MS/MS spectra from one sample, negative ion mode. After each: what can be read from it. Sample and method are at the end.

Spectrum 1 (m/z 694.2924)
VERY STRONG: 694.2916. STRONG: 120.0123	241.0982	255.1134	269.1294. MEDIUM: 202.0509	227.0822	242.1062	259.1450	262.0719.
No confident match or formula. CE 27.5.

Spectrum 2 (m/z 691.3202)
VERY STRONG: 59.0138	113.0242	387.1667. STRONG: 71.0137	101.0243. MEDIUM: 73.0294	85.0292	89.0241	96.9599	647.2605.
Best ion formula, uncertain: C32H51O16-. CE 27.5.
Annotated peaks: 59.0138 C2H3O2-; 71.0137 C3H3O2-; 73.0294 C3H5O2-; 85.0292 C4H5O2-; 89.0241 C3H5O3-; 101.0243 C4H5O3-; 113.0242 C5H5O3-; 387.1667 C18H27O9-

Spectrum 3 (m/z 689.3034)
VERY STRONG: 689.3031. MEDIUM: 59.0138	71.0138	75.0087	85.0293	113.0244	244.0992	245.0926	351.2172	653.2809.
Ion C32H49O16-, likely [M-H]- of C32H50O16; structure open. CE 27.5.
Annotated peaks: 59.0138 C2H3O2-; 71.0138 C3H3O2-; 75.0087 C2H3O3-; 85.0293 C4H5O2-; 113.0244 C5H5O3-; 351.2172 C20H31O5-; 653.2809 C32H45O14-; 689.3031 C32H49O16- (precursor)

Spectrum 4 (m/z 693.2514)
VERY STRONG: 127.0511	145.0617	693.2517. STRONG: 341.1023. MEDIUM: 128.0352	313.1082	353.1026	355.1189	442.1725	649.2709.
Low-mass fragments fit 145.0617 C5H9N2O3-, 128.0352 C5H6NO3-, 127.0511 C5H7N2O2-. CE 27.5.

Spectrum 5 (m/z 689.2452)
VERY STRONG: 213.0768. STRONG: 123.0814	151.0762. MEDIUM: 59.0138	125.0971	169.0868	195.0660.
Low-mass fragments fit 125.0971 C8H13O-, 123.0814 C8H11O-, 59.0138 C2H3O2-. CE 27.5.

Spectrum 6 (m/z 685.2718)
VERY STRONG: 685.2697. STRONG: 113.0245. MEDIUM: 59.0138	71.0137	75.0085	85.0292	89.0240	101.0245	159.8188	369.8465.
Ion C32H45O16-, likely [M-H]- of C32H46O16; structure open. CE 27.5.
Annotated peaks: 59.0138 C2H3O2-; 71.0137 C3H3O2-; 75.0085 C2H3O3-; 85.0292 C4H5O2-; 89.0240 C3H5O3-; 101.0245 C4H5O3-; 113.0245 C5H5O3-; 685.2697 C32H45O16- (precursor)

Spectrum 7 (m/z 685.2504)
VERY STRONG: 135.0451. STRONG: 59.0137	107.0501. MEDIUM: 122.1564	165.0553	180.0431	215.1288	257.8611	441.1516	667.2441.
Best ion formula, uncertain: C35H41O14-. CE 27.5.
Annotated peaks: 59.0137 C2H3O2-; 107.0501 C7H7O-; 135.0451 C8H7O2-; 165.0553 C9H9O3-; 215.1288 C11H19O4-

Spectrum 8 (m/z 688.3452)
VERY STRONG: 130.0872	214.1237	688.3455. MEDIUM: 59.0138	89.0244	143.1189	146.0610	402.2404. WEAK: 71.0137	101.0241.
Low-mass fragments fit 146.0610 C9H8NO-, 143.1189 C7H15N2O-, 130.0872 C6H12NO2-, 89.0244 C3H5O3-, 59.0138 C2H3O2-. Formula candidates: C35H50N3O11-, score 0.23. CE 27.5.

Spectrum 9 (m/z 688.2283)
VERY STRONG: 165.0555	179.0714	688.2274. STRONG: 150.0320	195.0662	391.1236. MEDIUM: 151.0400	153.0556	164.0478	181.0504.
Low-mass fragments fit 153.0556 C8H9O3-. CE 27.5.

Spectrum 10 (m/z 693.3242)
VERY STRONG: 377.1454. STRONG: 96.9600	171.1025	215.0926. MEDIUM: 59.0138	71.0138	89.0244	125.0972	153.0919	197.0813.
Low-mass fragments fit 125.0972 C8H13O-, 89.0244 C3H5O3-, 71.0138 C3H3O2-, 59.0138 C2H3O2-. CE 27.5.

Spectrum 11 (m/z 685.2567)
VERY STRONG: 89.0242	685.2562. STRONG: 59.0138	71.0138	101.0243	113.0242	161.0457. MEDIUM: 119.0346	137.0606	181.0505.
Best ion formula, uncertain: C28H45O19-. CE 27.5.
Annotated peaks: 59.0138 C2H3O2-; 71.0138 C3H3O2-; 89.0242 C3H5O3-; 101.0243 C4H5O3-; 113.0242 C5H5O3-; 119.0346 C4H7O4-; 137.0606 C8H9O2-; 161.0457 C6H9O5-; 181.0505 C9H9O4-; 685.2562 C28H45O19- (precursor)

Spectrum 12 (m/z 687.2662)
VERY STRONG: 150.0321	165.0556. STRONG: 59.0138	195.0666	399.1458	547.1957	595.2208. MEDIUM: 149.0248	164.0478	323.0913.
Best ion formula, uncertain: C35H43O14-. CE 27.5.
Annotated peaks: 59.0138 C2H3O2-; 149.0248 C8H5O3-; 150.0321 C8H6O3-•; 165.0556 C9H9O3-; 195.0666 C10H11O4-; 399.1458 C22H23O7-; 595.2208 C32H35O11-

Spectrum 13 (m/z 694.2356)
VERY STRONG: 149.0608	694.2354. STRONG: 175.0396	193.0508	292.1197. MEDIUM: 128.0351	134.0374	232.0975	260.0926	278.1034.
Best ion formula, uncertain: C32H40NO16-. CE 27.5.
Annotated peaks: 128.0351 C5H6NO3-; 134.0374 C8H6O2-•; 149.0608 C9H9O2-; 175.0396 C10H7O3-; 193.0508 C10H9O4-; 232.0975 C13H14NO3-; 260.0926 C14H14NO4-; 278.1034 C14H16NO5-; 292.1197 C15H18NO5-; 694.2354 C32H40NO16- (precursor)

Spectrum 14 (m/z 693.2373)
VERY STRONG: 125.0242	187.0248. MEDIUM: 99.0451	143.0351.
Low-mass fragments fit 143.0351 C6H7O4-, 125.0242 C6H5O3-, 99.0451 C5H7O2-. CE 27.5.

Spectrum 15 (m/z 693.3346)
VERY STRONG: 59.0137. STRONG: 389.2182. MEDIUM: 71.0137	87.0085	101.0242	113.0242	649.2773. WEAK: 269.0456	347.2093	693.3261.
Best ion formula, uncertain: C32H53O16-. CE 27.5.
Annotated peaks: 59.0137 C2H3O2-; 71.0137 C3H3O2-; 87.0085 C3H3O3-; 101.0242 C4H5O3-; 113.0242 C5H5O3-; 389.2182 C19H33O8-

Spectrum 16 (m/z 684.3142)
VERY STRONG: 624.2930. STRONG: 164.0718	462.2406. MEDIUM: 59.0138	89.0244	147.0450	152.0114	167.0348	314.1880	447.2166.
Losses from the precursor: C2H4O2 to 624.2930. Low-mass fragments fit 89.0244 C3H5O3-, 59.0138 C2H3O2-. CE 27.5.

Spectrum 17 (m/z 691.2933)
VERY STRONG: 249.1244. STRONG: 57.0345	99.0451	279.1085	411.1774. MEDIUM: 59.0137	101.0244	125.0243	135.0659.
Low-mass fragments fit 125.0243 C6H5O3-, 101.0244 C4H5O3-, 99.0451 C5H7O2-, 59.0137 C2H3O2-, 57.0345 C3H5O-. CE 27.5.

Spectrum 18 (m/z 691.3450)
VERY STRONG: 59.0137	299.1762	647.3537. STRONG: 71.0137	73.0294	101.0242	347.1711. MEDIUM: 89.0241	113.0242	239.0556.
Low-mass fragments fit 113.0242 C5H5O3-, 101.0242 C4H5O3-, 89.0241 C3H5O3-, 73.0294 C3H5O2-, 71.0137 C3H3O2-, 59.0137 C2H3O2-. Commonly read as 113.0242 (hexuronic acid or hexose fragment), though other structures fit. CE 27.5.

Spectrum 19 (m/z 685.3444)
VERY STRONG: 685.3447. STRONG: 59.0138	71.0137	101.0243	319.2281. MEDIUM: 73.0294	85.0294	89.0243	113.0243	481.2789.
Best ion formula, uncertain: C34H53O14-. CE 27.5.
Annotated peaks: 59.0138 C2H3O2-; 71.0137 C3H3O2-; 73.0294 C3H5O2-; 85.0294 C4H5O2-; 89.0243 C3H5O3-; 101.0243 C4H5O3-; 113.0243 C5H5O3-; 319.2281 C20H31O3-; 685.3447 C34H53O14- (precursor)

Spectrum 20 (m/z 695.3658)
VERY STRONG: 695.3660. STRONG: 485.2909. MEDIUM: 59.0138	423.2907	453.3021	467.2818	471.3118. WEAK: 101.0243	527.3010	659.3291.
Tentatively CC1(C)CCC2(C(=O)O)CCC3(C)C(=CCC4C5(C)CC(O)C(O)C(CO)(C(=O)OC6OC(CO)C(O)C(O)C6O)C5CCC43C)C2C1O or a related isomer (C36H56O13, [M-H]-). CE 27.5.
Structure candidates for C36H56O13 [M-H]-, most likely first: CC1(C)CCC2(C(=O)O)CCC3(C)C(=CCC4C5(C)CC(O)C(O)C(CO)(C(=O)OC6OC(CO)C(O)C(O)C6O)C5CCC43C)C2C1O (0.20); CC1(C)CCC2(C(=O)OC3OC(CO)C(O)C(O)C3O)CCC3(C)C(=CCC4C5(C)CC(O)C(O)C(CO)(C(=O)O)C5CCC43C)C2C1O (0.03); not listed (0.77)
Annotated peaks: 59.0138 C2H3O2-; 101.0243 C4H5O3-; 423.2907 C28H39O3-; 453.3021 C29H41O4-; 467.2818 C29H39O5-; 471.3118 C29H43O5-; 485.2909 C29H41O6-; 527.3010 C31H43O7-; 695.3660 C36H55O13- (precursor)

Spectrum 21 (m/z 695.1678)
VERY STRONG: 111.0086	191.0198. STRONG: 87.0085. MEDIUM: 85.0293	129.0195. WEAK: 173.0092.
Low-mass fragments fit 129.0195 C5H5O4-, 111.0086 C5H3O3-, 87.0085 C3H3O3-, 85.0293 C4H5O2-. CE 27.5.

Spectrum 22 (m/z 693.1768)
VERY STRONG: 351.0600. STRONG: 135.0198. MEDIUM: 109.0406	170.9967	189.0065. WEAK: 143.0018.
Low-mass fragments fit 109.0406 C5H5N2O-. Formula candidates: C23H38N2O20P-, score 0.10. CE 27.5.

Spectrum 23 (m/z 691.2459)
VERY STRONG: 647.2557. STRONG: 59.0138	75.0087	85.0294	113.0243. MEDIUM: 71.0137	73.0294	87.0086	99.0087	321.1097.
Best ion formula, uncertain: C30H43O18-. CE 27.5.
Annotated peaks: 59.0138 C2H3O2-; 71.0137 C3H3O2-; 73.0294 C3H5O2-; 75.0087 C2H3O3-; 85.0294 C4H5O2-; 87.0086 C3H3O3-; 99.0087 C4H3O3-; 113.0243 C5H5O3-; 647.2557 C29H43O16-

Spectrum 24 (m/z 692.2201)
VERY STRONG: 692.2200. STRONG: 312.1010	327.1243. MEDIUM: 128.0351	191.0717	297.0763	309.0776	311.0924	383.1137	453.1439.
Low-mass fragments fit 128.0351 C5H6NO3-. CE 27.5.

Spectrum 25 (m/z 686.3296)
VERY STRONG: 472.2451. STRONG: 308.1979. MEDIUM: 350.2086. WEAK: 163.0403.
Formula candidates: C35H48N3O11-, score 0.24. CE 27.5.

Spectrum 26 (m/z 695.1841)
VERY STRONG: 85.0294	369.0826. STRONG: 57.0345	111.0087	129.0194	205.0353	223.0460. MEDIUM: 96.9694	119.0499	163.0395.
Ion C31H35O18-, likely [M-H]- of C31H36O18; structure open. CE 27.5.
Annotated peaks: 57.0345 C3H5O-; 85.0294 C4H5O2-; 111.0087 C5H3O3-; 119.0499 C8H7O-; 129.0194 C5H5O4-; 163.0395 C9H7O3-; 205.0353 C7H9O7-; 223.0460 C7H11O8-; 369.0826 C16H17O10-

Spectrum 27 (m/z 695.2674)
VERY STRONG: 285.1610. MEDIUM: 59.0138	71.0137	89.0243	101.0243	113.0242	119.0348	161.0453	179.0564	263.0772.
Formula candidates: C32H43N2O15-, score 0.56. Top candidate: [M-H]- of C32H44N2O15. Under C32H43N2O15-: fragments: 285.1610 C17H21N2O2-, 263.0772 C10H15O8-, 179.0564 C6H11O6-, 161.0453 C6H9O5-, 119.0348 C4H7O4-, 113.0242 C5H5O3-, 101.0243 C4H5O3-, 89.0243 C3H5O3-, 71.0137 C3H3O2-, 59.0138 C2H3O2-. CE 27.5.

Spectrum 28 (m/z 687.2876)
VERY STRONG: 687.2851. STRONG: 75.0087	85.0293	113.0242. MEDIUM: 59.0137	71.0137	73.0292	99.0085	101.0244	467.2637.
Ion C32H47O16-, likely [M-H]- of C32H48O16; structure open. CE 27.5.
Annotated peaks: 59.0137 C2H3O2-; 71.0137 C3H3O2-; 73.0292 C3H5O2-; 75.0087 C2H3O3-; 85.0293 C4H5O2-; 99.0085 C4H3O3-; 101.0244 C4H5O3-; 113.0242 C5H5O3-; 687.2851 C32H47O16- (precursor)

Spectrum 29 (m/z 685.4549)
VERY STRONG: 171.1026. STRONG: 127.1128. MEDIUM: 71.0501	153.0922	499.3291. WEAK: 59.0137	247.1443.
Low-mass fragments fit 171.1026 C9H15O3-, 127.1128 C8H15O-, 71.0501 C4H7O-. Formula candidates: C38H61N4O7-, score 0.11. CE 27.5.

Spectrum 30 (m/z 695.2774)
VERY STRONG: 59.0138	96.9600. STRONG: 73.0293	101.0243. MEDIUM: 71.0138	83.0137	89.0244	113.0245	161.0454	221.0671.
Composition C30H47O18-; not identified further. CE 27.5.
Annotated peaks: 59.0138 C2H3O2-; 71.0138 C3H3O2-; 73.0293 C3H5O2-; 83.0137 C4H3O2-; 89.0244 C3H5O3-; 101.0243 C4H5O3-; 113.0245 C5H5O3-; 161.0454 C6H9O5-; 221.0671 C8H13O7-

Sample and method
Study organism: Selaginella moellendorffii
Acquired on: Q Exactive
Title: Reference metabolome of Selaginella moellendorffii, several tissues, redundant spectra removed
